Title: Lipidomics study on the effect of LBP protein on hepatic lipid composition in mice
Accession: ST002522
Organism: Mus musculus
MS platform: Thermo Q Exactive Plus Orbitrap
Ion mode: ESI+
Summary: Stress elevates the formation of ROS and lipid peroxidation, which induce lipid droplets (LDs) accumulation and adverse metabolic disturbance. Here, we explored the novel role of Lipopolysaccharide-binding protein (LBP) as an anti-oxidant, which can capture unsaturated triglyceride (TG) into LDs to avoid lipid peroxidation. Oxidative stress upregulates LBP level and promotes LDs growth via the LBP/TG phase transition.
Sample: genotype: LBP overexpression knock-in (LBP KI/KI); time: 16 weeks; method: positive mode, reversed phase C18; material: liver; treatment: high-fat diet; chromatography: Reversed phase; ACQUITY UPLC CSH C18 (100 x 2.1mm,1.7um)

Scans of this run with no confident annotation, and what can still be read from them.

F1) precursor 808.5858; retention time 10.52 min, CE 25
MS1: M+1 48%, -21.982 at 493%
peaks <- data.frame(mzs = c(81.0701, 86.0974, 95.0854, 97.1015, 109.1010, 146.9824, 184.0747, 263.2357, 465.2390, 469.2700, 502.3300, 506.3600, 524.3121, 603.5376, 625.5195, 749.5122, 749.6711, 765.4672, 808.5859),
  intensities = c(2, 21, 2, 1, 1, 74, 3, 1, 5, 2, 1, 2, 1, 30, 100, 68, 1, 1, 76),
  ann = c(NA, "C5H12N+", NA, NA, NA, "C2H5NaO4P+", NA, NA, NA, NA, NA, NA, NA, NA, NA, NA, NA, NA, "C44H84NNaO8P+ (precursor)"))
Annotation: Best ion formula, uncertain: C44H84NNaO8P+. Likely class: Glycerophospholipids. Confidence 0.77.

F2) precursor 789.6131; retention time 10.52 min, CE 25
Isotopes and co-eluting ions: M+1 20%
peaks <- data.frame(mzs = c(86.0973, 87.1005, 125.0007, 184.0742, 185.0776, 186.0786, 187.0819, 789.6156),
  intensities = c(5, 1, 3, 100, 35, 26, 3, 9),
  ann = c("C5H12N+", NA, NA, "C5H15NO4P+", NA, NA, NA, "C43H86N2O8P+ (precursor)"))
Annotation: Best ion formula, uncertain: C43H86N2O8P+. Another ion of the same compound would help confirm this. Confidence 0.54.

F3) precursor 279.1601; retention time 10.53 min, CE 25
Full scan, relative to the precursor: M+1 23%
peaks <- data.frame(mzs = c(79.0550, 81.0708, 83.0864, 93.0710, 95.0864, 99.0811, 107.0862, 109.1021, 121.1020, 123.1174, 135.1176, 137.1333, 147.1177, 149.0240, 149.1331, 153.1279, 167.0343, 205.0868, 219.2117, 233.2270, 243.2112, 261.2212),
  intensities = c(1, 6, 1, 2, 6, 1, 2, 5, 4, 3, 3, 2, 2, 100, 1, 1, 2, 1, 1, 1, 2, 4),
  ann = c(NA, "C6H9+ (loss of C10H14O4)", NA, NA, "C7H11+ (loss of C9H12O4)", NA, NA, "C8H13+ (loss of C8H10O4)", NA, NA, NA, NA, NA, "C8H5O3+ (loss of C8H18O)", NA, NA, NA, NA, NA, NA, NA, NA))
Annotation: Likely formula C16H22O4 ([M+H]+, ion C16H23O4+). Confidence 0.96.
Structure candidates for C16H22O4 [M+H]+, most likely first: Dibutyl phthalate, CCCCOC(=O)c1ccccc1C(=O)OCCCC, p=30%; Diisobutyl phthalate, CC(C)COC(=O)c1ccccc1C(=O)OCC(C)C, p=7%; MEHP, CCCCC(CC)COC(=O)c1ccccc1C(=O)O, p=5%; not listed, p=58%

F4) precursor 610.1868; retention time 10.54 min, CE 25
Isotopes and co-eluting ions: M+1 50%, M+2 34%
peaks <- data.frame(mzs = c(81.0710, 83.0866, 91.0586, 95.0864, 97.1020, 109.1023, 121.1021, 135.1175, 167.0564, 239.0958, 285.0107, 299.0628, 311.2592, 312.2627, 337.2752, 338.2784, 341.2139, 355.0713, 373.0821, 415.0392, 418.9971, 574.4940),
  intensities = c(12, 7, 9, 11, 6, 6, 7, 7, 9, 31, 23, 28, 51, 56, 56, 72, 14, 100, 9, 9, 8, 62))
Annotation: Reads as siloxane background ion. This scan alone may not settle the call. Confidence 0.93.

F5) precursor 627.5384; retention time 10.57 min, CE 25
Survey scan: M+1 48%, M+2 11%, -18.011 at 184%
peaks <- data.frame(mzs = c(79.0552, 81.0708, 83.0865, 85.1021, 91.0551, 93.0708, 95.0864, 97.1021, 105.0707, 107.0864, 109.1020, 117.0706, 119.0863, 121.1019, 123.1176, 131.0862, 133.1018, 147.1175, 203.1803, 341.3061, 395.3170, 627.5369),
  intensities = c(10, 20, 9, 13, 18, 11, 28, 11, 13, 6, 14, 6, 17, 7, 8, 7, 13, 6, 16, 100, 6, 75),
  ann = c("C6H7+", "C6H9+", "C6H11+", "C6H13+", "C7H7+", "C7H9+", "C7H11+", "C7H13+", "C8H9+", "C8H11+", "C8H13+", "C9H9+", "C9H11+", NA, "C9H15+", "C10H11+", "C10H13+", "C11H15+", "C15H23+", NA, NA, "C41H71O4+ (precursor)"))
Annotation: Ion formula C41H71O4+; adduct and structure open. Confidence 0.96.

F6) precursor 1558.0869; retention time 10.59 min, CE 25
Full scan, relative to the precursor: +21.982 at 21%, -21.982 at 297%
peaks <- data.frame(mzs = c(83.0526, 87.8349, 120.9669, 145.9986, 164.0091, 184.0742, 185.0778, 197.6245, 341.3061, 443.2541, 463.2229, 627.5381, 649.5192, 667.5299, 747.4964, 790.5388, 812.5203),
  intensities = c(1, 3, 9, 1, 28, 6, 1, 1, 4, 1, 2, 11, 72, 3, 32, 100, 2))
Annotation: Best ion formula, uncertain: C86H156N2NaO16P2+. Another ion of the same compound would help confirm this. Much of the strong signal is not assigned to this ion.

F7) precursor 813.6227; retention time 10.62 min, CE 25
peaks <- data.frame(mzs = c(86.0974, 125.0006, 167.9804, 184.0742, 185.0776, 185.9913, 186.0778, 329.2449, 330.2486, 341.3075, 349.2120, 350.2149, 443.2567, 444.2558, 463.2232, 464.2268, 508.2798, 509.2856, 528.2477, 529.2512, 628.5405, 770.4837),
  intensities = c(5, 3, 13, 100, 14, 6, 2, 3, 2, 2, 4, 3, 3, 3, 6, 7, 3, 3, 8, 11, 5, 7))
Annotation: Probably PC 38:3, C46H86NO8P, as [M+H]+. The selected precursor is its M+1 isotope peak. Confidence 0.88. The spectrum may be mixed.

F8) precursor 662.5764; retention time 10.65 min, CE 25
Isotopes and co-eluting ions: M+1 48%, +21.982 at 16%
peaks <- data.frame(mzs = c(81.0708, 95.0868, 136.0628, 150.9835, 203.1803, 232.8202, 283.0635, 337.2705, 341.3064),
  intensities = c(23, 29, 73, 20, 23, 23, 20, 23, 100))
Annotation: Ion formula C41H76NO5+; adduct and structure open. This scan alone may not settle the call.

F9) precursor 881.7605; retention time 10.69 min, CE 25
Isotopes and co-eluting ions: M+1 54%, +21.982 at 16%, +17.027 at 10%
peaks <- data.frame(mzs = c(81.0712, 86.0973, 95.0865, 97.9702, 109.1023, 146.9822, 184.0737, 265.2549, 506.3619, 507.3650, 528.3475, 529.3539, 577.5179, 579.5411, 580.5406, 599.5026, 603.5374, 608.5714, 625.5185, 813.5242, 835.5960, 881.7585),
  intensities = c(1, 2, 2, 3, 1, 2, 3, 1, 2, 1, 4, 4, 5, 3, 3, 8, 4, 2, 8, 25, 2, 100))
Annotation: Fragments with one fitting formula: 109.1023 C8H13+, 95.0865 C7H11+, 86.0973 C5H12N+. No formula scored well. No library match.

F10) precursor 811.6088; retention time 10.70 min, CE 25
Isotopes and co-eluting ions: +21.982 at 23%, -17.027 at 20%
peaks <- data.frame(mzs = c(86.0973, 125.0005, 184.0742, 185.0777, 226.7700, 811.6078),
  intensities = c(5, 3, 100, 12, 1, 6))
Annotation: [M+H]+ of PC 38:4, C46H84NO8P. The selected precursor is its M+1 isotope peak. Confidence 0.93.

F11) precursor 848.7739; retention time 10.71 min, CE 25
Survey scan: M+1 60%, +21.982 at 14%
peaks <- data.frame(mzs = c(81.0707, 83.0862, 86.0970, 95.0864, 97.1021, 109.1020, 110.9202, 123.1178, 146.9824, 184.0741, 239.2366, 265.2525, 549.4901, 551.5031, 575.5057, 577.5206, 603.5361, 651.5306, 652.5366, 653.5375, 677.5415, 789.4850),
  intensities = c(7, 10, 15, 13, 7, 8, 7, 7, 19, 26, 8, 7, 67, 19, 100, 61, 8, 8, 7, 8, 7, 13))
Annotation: Ion formula C53H102NO6+; adduct and structure open.

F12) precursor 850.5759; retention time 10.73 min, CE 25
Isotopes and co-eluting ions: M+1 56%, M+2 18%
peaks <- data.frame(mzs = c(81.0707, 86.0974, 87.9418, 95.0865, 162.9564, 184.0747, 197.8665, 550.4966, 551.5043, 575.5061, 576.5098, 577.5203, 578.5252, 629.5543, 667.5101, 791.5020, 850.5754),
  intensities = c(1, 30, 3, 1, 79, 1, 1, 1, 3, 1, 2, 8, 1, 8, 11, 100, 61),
  ann = c(NA, "C5H12N+", NA, NA, "C2H5KO4P+", NA, NA, NA, NA, NA, NA, NA, NA, "C41H73O4+", NA, NA, "C46H86KNO8P+ (precursor)"))
Annotation: Ion formula C46H86KNO8P+; adduct and structure open. Another ion of the same compound would help confirm this. Confidence 0.94.

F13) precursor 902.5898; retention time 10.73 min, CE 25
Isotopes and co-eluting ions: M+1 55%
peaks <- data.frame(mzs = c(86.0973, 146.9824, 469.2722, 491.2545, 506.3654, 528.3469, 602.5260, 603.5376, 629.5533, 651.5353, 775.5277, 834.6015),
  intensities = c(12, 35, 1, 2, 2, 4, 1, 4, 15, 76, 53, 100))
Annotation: Ion formula C49H86NNaO10P+; adduct and structure open. Another ion of the same compound would help confirm this.

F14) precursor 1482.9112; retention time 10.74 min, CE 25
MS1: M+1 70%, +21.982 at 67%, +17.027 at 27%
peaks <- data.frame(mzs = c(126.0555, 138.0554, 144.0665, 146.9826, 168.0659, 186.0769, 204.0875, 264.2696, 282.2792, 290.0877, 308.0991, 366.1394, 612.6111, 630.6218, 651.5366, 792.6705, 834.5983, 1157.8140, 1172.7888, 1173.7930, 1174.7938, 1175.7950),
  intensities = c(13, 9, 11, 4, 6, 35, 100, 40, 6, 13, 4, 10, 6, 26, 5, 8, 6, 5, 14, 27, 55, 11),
  ann = c("C6H8NO2+", "C7H8NO2+", "C6H10NO3+", NA, NA, "C8H12NO4+", "C8H14NO5+", NA, NA, NA, "C11H18NO9+", NA, NA, NA, NA, NA, NA, "C62H113N2O17+", "C61H110N3O18+", NA, "C62H112NO19+", NA))
Annotation: Likely formula C73H131N3O27 ([M+H]+, ion C73H132N3O27+). Confidence 0.72.
Structure candidates for C73H131N3O27 [M+H]+, most likely first: CCCCCCCCC=CCCCCCCCCCCCCCC(=O)NC(COC1OC(CO)C(OC2OC(CO)C(OC3OC(CO)C(O)C(O)C3NC(C)=O)C(OC3(C(=O)O)CC(O)C(NC(=O)CO)C(C(O)C(O)CO)O3)C2O)C(O)C1O)C(O)C=CCCCCCCCCCCCCC, p=10%; not listed, p=90%

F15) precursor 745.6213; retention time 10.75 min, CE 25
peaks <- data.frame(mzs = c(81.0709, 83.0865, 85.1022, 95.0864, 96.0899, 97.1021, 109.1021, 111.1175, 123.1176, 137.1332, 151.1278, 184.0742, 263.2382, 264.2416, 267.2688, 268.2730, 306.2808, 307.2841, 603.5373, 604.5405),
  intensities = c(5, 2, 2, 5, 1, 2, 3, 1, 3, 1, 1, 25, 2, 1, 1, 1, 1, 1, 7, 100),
  ann = c("C6H9+", NA, NA, "C7H11+", NA, NA, NA, NA, NA, NA, NA, "C5H15NO4P+", NA, NA, NA, NA, NA, NA, NA, NA))
Annotation: Best ion formula, uncertain: C42H86N2O6P+. Confidence 0.66. The spectrum may be mixed.

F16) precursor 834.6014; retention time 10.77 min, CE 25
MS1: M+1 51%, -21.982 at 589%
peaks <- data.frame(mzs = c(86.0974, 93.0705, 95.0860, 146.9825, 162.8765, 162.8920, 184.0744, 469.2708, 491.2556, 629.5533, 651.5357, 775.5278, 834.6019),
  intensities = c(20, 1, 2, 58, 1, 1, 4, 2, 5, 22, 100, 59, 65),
  ann = c("C5H12N+", NA, NA, "C2H5NaO4P+", NA, NA, NA, NA, "C25H41NaO6P+", NA, NA, NA, "C46H86NNaO8P+ (precursor)"))
Annotation: Best ion formula, uncertain: C46H86NNaO8P+. Confidence 0.59.

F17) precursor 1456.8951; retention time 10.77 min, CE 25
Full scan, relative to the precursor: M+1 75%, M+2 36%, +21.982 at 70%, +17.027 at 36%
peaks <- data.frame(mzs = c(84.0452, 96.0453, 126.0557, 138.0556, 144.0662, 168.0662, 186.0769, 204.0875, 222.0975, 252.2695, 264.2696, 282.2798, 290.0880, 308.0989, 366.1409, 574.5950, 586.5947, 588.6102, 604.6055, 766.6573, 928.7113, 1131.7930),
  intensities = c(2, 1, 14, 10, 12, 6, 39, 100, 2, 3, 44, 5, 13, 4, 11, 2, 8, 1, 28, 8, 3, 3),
  ann = c(NA, NA, "C6H8NO2+", "C7H8NO2+", "C6H10NO3+", "C8H10NO3+", "C8H12NO4+", "C8H14NO5+", NA, NA, NA, NA, NA, NA, NA, NA, NA, NA, NA, NA, NA, NA))
Annotation: Likely formula C71H129N3O27 ([M+H]+, ion C71H130N3O27+). Confidence 0.88.
Structure candidates for C71H129N3O27 [M+H]+, most likely first: CCCCCCCCCCCCCC=CC(O)C(COC1OC(CO)C(OC2OC(CO)C(OC3OC(CO)C(O)C(O)C3NC(C)=O)C(OC3(C(=O)O)CC(O)C(NC(=O)CO)C(C(O)C(O)CO)O3)C2O)C(O)C1O)NC(=O)CCCCCCCCCCCCCCCCCCCCC, p=46%; not listed, p=54%

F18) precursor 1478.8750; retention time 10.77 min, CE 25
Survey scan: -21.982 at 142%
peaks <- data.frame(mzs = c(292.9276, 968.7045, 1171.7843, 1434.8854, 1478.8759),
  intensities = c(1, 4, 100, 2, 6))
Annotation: Likely formula C71H129N3O27 ([M+Na]+, ion C71H129N3NaO27+). Confidence 0.83.
Structure candidates for C71H129N3O27 [M+Na]+, most likely first: CCCCCCCCCCCCCC=CC(O)C(COC1OC(CO)C(OC2OC(CO)C(OC3OC(CO)C(O)C(O)C3NC(C)=O)C(OC3(C(=O)O)CC(O)C(NC(=O)CO)C(C(O)C(O)CO)O3)C2O)C(O)C1O)NC(=O)CCCCCCCCCCCCCCCCCCCCC, p=46%; not listed, p=54%

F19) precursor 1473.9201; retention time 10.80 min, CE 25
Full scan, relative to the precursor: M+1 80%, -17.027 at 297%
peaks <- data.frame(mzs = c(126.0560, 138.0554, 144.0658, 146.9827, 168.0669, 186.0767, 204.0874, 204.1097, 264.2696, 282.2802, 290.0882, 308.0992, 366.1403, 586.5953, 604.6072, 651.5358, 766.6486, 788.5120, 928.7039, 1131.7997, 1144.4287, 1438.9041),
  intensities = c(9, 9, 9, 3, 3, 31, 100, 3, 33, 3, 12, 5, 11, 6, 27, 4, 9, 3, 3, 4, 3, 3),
  ann = c("C6H8NO2+", "C7H8NO2+", NA, NA, NA, "C8H12NO4+", "C8H14NO5+", NA, NA, NA, "C9H14N4O7+•", NA, NA, NA, NA, NA, NA, NA, NA, NA, NA, NA))
Annotation: Best ion formula, uncertain: C71H133N4O27+. Confidence 0.57.

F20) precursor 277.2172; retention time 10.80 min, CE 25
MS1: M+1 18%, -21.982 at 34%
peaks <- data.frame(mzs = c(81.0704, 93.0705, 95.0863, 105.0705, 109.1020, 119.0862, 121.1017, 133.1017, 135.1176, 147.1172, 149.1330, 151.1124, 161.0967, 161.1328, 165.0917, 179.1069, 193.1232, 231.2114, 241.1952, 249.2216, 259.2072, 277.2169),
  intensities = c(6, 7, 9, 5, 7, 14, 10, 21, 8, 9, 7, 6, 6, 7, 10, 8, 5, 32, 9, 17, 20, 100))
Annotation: Neutral losses: H2O to 259.2072, CH2O2 to 231.2114. Fragments with one fitting formula: 135.1176 C10H15+, 133.1017 C10H13+, 119.0862 C9H11+, 109.1020 C8H13+, 105.0705 C8H9+, 95.0863 C7H11+, 93.0705 C7H9+, 81.0704 C6H9+. No formula scored well. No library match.

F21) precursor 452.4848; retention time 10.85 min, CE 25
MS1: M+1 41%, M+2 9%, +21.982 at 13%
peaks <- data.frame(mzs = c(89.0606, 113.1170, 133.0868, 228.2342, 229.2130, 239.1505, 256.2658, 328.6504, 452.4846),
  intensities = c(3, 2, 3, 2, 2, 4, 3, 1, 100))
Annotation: Best ion formula, uncertain: C30H62NO+.

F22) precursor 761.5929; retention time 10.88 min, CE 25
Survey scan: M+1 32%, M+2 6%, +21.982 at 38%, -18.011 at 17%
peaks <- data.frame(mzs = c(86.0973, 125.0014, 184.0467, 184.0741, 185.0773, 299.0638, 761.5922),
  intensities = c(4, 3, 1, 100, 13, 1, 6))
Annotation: Probably PC 34:1, C42H82NO8P, as [M+H]+. The selected precursor is its M+1 isotope peak. Confidence 0.87.
